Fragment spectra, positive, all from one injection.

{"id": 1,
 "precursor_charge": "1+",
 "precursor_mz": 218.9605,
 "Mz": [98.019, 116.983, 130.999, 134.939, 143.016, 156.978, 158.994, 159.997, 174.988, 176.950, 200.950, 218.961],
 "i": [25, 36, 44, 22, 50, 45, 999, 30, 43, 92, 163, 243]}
Best ion formula, uncertain: C7H7O2S3+. Estimated probability 0.67. Retention 1104 s.
Structure candidates for C7H6O2S3 [M+H]+, most likely first: CC(=O)c1sc(=S)sc1C(C)=O (in silico), p=12%; something else, p=88%
Peaks: 130.999 = C5H7S2+ loss of C2O2S; 143.016 = C6H7O2S+ loss of CS2; 156.978 = C6H5OS2+ loss of CH2OS; 158.994 = C6H7OS2+ loss of COS; 174.988 = C6H7O2S2+ loss of CS; 176.950 = C5H5OS3+ loss of C2H2O; 200.950 = C7H5OS3+ loss of H2O; 218.961 = C7H7O2S3+ precursor

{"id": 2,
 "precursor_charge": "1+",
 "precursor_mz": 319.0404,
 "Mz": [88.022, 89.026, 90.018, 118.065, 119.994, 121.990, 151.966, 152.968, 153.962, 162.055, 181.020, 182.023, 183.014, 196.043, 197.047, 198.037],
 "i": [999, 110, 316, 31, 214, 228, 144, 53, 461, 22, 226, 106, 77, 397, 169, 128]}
Candidate ion formulas, none certain: C14H11N2O5S+ 0.09. Retention 1104 s.

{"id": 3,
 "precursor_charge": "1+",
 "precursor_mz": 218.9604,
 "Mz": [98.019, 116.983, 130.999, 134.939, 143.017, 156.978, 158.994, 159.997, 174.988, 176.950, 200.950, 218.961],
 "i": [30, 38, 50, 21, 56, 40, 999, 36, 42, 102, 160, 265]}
Best ion formula, uncertain: C7H7O2S3+. Estimated probability 0.67. Retention 1101 s.
Structure candidates for C7H6O2S3 [M+H]+, most likely first: CC(=O)c1sc(=S)sc1C(C)=O (in silico), p=12%; something else, p=88%
Peaks: 130.999 = C5H7S2+ loss of C2O2S; 143.017 = C6H7O2S+ loss of CS2; 156.978 = C6H5OS2+ loss of CH2OS; 158.994 = C6H7OS2+ loss of COS; 174.988 = C6H7O2S2+ loss of CS; 176.950 = C5H5OS3+ loss of C2H2O; 200.950 = C7H5OS3+ loss of H2O; 218.961 = C7H7O2S3+ precursor

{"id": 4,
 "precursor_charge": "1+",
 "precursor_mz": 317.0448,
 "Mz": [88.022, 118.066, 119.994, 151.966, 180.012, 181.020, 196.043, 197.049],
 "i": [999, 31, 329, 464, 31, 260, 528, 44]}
Candidate ion formulas, none certain: C11H13N2O7S+ 0.26. Retention 1103 s.

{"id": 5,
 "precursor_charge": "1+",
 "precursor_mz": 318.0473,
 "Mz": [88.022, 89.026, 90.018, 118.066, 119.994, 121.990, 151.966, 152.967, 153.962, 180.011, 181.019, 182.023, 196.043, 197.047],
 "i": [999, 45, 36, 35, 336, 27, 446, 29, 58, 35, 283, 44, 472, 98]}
Candidate ion formulas, none certain: C8H16NO10S+ 0.12. Retention 1105 s.

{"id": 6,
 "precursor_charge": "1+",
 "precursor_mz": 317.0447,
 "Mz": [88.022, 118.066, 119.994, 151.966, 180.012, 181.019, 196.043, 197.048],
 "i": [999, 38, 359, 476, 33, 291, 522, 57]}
Candidate ion formulas, none certain: C11H13N2O7S+ 0.27. Retention 1105 s.

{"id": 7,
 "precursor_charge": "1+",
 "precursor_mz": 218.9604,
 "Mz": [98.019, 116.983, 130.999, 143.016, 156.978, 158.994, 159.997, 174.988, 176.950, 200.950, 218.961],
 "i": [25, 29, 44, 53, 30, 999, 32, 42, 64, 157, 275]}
Best ion formula, uncertain: C7H7O2S3+. Estimated probability 0.67. Retention 1099 s.
Structure candidates for C7H6O2S3 [M+H]+, most likely first: CC(=O)c1sc(=S)sc1C(C)=O (in silico), p=12%; something else, p=88%
Peaks: 130.999 = C5H7S2+ loss of C2O2S; 143.016 = C6H7O2S+ loss of CS2; 158.994 = C6H7OS2+ loss of COS; 174.988 = C6H7O2S2+ loss of CS; 176.950 = C5H5OS3+ loss of C2H2O; 200.950 = C7H5OS3+ loss of H2O; 218.961 = C7H7O2S3+ precursor

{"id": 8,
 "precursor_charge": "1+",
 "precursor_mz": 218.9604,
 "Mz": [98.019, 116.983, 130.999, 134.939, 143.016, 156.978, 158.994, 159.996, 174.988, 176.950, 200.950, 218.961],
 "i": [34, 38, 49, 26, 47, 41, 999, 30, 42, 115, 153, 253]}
Best ion formula, uncertain: C7H7O2S3+. Estimated probability 0.67. Retention 1100 s.
Structure candidates for C7H6O2S3 [M+H]+, most likely first: CC(=O)c1sc(=S)sc1C(C)=O (in silico), p=12%; something else, p=88%
Peaks: 130.999 = C5H7S2+ loss of C2O2S; 143.016 = C6H7O2S+ loss of CS2; 156.978 = C6H5OS2+ loss of CH2OS; 158.994 = C6H7OS2+ loss of COS; 174.988 = C6H7O2S2+ loss of CS; 176.950 = C5H5OS3+ loss of C2H2O; 200.950 = C7H5OS3+ loss of H2O; 218.961 = C7H7O2S3+ precursor

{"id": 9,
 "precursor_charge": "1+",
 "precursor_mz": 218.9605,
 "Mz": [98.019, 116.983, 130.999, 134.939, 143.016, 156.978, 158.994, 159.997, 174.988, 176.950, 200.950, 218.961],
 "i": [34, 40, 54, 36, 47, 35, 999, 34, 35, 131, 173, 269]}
Best ion formula, uncertain: C7H7O2S3+. Estimated probability 0.67. Retention 1103 s.
Structure candidates for C7H6O2S3 [M+H]+, most likely first: CC(=O)c1sc(=S)sc1C(C)=O (in silico), p=12%; something else, p=88%
Peaks: 116.983 = C4H5S2+; 130.999 = C5H7S2+ loss of C2O2S; 143.016 = C6H7O2S+ loss of CS2; 158.994 = C6H7OS2+ loss of COS; 176.950 = C5H5OS3+ loss of C2H2O; 200.950 = C7H5OS3+ loss of H2O; 218.961 = C7H7O2S3+ precursor

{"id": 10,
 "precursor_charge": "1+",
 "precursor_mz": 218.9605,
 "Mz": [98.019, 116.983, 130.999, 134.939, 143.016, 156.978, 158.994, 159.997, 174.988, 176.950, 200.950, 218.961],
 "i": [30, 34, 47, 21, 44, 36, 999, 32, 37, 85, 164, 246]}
Best ion formula, uncertain: C7H7O2S3+. Estimated probability 0.67. Retention 1105 s.
Structure candidates for C7H6O2S3 [M+H]+, most likely first: CC(=O)c1sc(=S)sc1C(C)=O (in silico), p=12%; something else, p=88%
Peaks: 130.999 = C5H7S2+ loss of C2O2S; 143.016 = C6H7O2S+ loss of CS2; 158.994 = C6H7OS2+ loss of COS; 176.950 = C5H5OS3+ loss of C2H2O; 200.950 = C7H5OS3+ loss of H2O; 218.961 = C7H7O2S3+ precursor

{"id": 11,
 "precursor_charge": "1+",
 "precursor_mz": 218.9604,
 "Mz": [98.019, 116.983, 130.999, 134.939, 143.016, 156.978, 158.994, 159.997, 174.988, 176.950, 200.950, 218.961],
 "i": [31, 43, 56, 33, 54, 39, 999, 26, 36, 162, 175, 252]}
Best ion formula, uncertain: C7H7O2S3+. Estimated probability 0.67. Retention 1105 s.
Structure candidates for C7H6O2S3 [M+H]+, most likely first: CC(=O)c1sc(=S)sc1C(C)=O (in silico), p=12%; something else, p=88%
Peaks: 116.983 = C4H5S2+; 130.999 = C5H7S2+ loss of C2O2S; 143.016 = C6H7O2S+ loss of CS2; 158.994 = C6H7OS2+ loss of COS; 176.950 = C5H5OS3+ loss of C2H2O; 200.950 = C7H5OS3+ loss of H2O; 218.961 = C7H7O2S3+ precursor

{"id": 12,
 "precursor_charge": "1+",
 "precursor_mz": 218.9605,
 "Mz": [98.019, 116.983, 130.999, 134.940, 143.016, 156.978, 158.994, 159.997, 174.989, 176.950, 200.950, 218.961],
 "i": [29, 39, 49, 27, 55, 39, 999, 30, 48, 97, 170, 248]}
Best ion formula, uncertain: C7H7O2S3+. Estimated probability 0.67. Retention 1099 s.
Structure candidates for C7H6O2S3 [M+H]+, most likely first: CC(=O)c1sc(=S)sc1C(C)=O (in silico), p=12%; something else, p=88%
Peaks: 130.999 = C5H7S2+ loss of C2O2S; 143.016 = C6H7O2S+ loss of CS2; 158.994 = C6H7OS2+ loss of COS; 174.989 = C6H7O2S2+ loss of CS; 176.950 = C5H5OS3+ loss of C2H2O; 200.950 = C7H5OS3+ loss of H2O; 218.961 = C7H7O2S3+ precursor

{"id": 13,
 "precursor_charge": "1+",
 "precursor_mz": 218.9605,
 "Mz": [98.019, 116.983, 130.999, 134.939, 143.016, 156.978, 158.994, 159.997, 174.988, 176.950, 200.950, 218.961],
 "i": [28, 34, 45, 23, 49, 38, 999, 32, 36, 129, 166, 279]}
Best ion formula, uncertain: C7H7O2S3+. Estimated probability 0.67. Retention 1102 s.
Structure candidates for C7H6O2S3 [M+H]+, most likely first: CC(=O)c1sc(=S)sc1C(C)=O (in silico), p=12%; something else, p=88%
Peaks: 130.999 = C5H7S2+ loss of C2O2S; 143.016 = C6H7O2S+ loss of CS2; 158.994 = C6H7OS2+ loss of COS; 176.950 = C5H5OS3+ loss of C2H2O; 200.950 = C7H5OS3+ loss of H2O; 218.961 = C7H7O2S3+ precursor

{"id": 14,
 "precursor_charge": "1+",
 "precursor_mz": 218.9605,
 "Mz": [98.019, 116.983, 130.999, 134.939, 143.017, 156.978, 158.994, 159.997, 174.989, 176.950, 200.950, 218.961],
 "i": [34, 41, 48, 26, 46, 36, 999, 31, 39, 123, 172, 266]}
Best ion formula, uncertain: C7H7O2S3+. Estimated probability 0.67. Retention 1103 s.
Structure candidates for C7H6O2S3 [M+H]+, most likely first: CC(=O)c1sc(=S)sc1C(C)=O (in silico), p=12%; something else, p=88%
Peaks: 116.983 = C4H5S2+; 130.999 = C5H7S2+ loss of C2O2S; 143.017 = C6H7O2S+ loss of CS2; 158.994 = C6H7OS2+ loss of COS; 176.950 = C5H5OS3+ loss of C2H2O; 200.950 = C7H5OS3+ loss of H2O; 218.961 = C7H7O2S3+ precursor

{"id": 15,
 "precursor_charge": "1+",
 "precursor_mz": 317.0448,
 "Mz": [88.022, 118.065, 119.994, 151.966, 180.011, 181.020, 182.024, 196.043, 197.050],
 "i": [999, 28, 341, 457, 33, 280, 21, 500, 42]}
Candidate ion formulas, none certain: C11H13N2O7S+ 0.27. Retention 1103 s.

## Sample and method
Source given for the study: environmental samples
Run details: method: hydroxyl derivatization
Dataset: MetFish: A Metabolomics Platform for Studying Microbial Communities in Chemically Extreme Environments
